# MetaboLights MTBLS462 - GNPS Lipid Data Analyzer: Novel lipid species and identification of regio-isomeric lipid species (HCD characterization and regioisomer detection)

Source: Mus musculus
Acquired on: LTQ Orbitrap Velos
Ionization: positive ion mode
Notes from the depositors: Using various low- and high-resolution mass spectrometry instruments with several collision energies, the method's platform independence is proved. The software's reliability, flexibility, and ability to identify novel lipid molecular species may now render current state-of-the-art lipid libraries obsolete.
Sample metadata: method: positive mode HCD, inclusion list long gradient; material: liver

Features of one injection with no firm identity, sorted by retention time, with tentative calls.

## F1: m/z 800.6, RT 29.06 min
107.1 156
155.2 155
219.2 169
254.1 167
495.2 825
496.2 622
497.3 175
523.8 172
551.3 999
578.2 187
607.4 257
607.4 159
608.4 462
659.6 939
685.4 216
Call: Ion formula probably C45H87NO8P+.

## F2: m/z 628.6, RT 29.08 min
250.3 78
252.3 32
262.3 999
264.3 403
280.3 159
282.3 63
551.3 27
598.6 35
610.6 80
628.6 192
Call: C42H78NO2+; most likely C42H79NO3 as [M+H-H2O]+. No structure assigned. A better scan would help confirm this.

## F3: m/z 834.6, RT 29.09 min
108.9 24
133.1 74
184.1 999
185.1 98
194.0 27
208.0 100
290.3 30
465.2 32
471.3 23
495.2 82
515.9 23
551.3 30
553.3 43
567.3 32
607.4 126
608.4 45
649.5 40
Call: Probably PC 40:6, C48H84NO8P, as [M+H]+.

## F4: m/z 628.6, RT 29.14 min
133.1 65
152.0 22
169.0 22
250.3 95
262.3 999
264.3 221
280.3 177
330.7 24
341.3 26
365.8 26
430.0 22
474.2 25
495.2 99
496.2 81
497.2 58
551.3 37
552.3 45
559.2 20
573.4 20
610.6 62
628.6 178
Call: A weak lead: Cer 42:3;O2, C42H79NO3, [M+H-H2O]+. A better scan would help confirm this.

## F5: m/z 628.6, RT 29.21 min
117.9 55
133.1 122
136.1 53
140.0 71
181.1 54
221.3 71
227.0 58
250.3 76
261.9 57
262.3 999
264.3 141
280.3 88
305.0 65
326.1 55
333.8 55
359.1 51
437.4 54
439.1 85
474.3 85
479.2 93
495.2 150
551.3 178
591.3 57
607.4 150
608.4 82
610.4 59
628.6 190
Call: Probably Cer 42:3;O2, C42H79NO3, as [M+H-H2O]+.

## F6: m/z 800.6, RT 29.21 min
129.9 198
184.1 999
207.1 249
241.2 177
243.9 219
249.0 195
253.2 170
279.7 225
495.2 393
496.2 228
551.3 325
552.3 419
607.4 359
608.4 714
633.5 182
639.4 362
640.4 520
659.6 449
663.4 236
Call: Ion formula probably C45H87NO8P+.

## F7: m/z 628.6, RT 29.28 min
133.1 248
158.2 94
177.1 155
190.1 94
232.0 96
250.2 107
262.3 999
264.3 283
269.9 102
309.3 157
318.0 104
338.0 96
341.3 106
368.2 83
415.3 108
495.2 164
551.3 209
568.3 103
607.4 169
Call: Ion formula probably C42H78NO2+. A better scan would help confirm this.

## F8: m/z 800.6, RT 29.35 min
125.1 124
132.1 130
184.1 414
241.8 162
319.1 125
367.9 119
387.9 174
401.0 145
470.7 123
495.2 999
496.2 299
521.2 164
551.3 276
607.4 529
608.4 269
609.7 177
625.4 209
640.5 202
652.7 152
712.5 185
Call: Ion formula probably C45H87NO8P+.

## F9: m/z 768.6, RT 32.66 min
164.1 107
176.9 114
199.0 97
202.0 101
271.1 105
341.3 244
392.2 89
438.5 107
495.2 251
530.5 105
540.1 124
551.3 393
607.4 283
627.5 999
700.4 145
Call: Ion formula probably C43H79NO8P+.

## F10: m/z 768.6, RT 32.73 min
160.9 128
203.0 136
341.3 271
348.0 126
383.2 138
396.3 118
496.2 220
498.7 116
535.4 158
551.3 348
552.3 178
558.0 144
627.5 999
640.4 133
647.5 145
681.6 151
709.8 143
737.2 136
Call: C43H79NO8P+; most likely C43H78NO8P as [M+H]+. No structure assigned.

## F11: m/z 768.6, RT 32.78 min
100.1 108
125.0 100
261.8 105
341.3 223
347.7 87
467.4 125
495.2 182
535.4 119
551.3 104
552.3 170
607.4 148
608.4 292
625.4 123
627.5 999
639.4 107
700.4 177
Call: C43H79NO8P+; most likely C43H78NO8P as [M+H]+. No structure assigned.

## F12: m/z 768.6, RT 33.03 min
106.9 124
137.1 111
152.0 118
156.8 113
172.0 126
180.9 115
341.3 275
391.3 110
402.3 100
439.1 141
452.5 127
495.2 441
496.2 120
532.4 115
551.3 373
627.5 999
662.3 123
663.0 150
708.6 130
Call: C43H79NO8P+; most likely C43H78NO8P as [M+H]+. No structure assigned.

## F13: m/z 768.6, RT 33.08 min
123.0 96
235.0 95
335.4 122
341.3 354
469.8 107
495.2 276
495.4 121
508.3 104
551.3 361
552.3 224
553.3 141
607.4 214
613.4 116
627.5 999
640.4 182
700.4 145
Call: Ion formula probably C43H79NO8P+.

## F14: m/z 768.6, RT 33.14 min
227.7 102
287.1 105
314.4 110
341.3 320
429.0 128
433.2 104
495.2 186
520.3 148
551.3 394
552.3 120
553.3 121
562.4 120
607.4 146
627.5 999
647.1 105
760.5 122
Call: C43H79NO8P+; most likely C43H78NO8P as [M+H]+. No structure assigned.

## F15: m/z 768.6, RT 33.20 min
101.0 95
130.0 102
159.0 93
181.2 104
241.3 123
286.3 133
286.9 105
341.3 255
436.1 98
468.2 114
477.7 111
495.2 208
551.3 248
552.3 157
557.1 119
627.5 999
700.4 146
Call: Composition C43H79NO8P+; not identified further.

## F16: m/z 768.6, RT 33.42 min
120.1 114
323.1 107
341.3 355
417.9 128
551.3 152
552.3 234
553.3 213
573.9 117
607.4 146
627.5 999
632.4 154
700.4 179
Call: Composition C43H79NO8P+; not identified further.
